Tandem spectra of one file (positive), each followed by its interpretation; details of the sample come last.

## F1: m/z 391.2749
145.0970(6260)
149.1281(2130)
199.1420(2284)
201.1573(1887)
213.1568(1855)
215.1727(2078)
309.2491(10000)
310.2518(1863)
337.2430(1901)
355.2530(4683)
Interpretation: Mass differences fit 2 H2O to 355.2530, 3 H2O to 337.2430. Eluted at 7.9 min.

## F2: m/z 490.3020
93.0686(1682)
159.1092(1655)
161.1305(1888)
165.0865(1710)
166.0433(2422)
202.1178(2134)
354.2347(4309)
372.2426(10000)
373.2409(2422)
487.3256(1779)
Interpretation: Unknown. Eluted at 8.6 min.

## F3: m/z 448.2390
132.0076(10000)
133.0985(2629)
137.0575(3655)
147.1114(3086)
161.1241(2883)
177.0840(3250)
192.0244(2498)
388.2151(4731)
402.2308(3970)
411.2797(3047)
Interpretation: Mass differences fit CH2O2 to 402.2308, C2H4O2 to 388.2151. By mass alone: 147.1114 C6H15N2O2+. Eluted at 8.3 min.

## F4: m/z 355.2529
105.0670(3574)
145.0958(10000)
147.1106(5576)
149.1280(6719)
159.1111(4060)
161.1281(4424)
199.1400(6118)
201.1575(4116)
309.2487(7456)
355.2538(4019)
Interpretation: Mass differences fit CH2O2 to 309.2487. By mass alone: 145.0958 C6H13N2O2+. Eluted at 7.9 min.

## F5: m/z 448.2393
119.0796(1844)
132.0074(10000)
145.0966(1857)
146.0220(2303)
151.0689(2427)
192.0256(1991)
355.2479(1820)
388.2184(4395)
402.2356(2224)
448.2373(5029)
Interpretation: Mass differences fit CH2O2 to 402.2356, C2H4O2 to 388.2184. Eluted at 8.5 min.

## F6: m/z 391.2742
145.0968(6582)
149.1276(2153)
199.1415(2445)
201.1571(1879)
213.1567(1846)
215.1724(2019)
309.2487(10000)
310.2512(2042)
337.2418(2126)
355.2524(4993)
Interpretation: Mass differences fit 2 H2O to 355.2524, 3 H2O to 337.2418. Eluted at 7.9 min.

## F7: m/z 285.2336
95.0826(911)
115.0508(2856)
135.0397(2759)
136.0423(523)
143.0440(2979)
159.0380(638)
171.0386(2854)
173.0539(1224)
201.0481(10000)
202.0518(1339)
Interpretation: No annotation. Eluted at 8.1 min.

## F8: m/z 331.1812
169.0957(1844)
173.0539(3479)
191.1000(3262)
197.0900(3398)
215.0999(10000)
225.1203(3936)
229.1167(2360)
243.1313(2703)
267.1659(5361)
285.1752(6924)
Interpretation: Mass differences fit CH2O2 to 285.1752, CH2O2 + H2O to 267.1659. By mass alone: 173.0539 C6H9N2O4+. Eluted at 8.6 min.

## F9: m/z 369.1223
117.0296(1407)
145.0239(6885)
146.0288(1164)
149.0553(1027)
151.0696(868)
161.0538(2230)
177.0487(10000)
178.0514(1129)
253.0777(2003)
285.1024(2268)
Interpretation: Candidate ion formulas, none certain: C15H21N4O5S+ (100% of fragment height). Eluted at 8.0 min.

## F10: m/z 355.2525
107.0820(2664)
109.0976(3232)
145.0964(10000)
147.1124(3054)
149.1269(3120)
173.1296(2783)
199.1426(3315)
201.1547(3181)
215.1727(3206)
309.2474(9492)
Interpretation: Mass differences fit CH2O2 to 309.2474. By mass alone: 149.1269 C6H17N2O2+. Eluted at 7.9 min.

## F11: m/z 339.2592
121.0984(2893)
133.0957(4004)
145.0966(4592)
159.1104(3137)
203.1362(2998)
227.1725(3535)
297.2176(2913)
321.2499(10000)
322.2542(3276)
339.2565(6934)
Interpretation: Mass differences fit H2O to 321.2499. By mass alone: 133.0957 C5H13N2O2+. Eluted at 8.4 min.

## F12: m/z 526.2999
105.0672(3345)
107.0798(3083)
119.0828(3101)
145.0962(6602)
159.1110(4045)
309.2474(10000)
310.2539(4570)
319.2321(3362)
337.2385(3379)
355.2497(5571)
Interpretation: By mass alone: 107.0798 C3H11N2O2+. Eluted at 8.3 min.

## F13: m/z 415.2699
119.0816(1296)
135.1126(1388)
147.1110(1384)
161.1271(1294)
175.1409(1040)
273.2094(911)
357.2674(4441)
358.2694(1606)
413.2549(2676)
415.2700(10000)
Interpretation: By mass alone: 147.1110 C6H15N2O2+. Eluted at 8.4 min.

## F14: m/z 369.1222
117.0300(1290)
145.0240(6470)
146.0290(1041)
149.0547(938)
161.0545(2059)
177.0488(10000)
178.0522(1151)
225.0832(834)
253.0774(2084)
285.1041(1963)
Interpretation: Candidate ion formulas, none certain: C15H21N4O5S+ (100% of fragment height). Eluted at 7.9 min.

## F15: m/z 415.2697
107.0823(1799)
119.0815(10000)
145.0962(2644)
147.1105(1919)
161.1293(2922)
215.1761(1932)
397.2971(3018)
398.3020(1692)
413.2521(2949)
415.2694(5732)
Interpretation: Tentative composition C24H38NaO4+. The selected precursor is its M+2 isotope peak. Eluted at 8.5 min.

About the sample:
Organism or sample type: Homo sapiens
Mass spectrometer: maXis
Study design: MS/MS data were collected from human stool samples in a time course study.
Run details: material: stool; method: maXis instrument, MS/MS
Title: Human Stool Study from Human Stool
